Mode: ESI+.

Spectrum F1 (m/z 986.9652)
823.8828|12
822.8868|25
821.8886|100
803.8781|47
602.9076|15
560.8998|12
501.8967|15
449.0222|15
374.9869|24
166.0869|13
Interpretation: Small ions: 166.0869 C9H12NO2+. Observed at 51 s.

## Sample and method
Species: Homo sapiens
Instrument: maXis impact HD
Sample: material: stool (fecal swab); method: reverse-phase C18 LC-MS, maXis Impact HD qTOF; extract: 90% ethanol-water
Data set: American Gut Phase 1 - Metabolomics
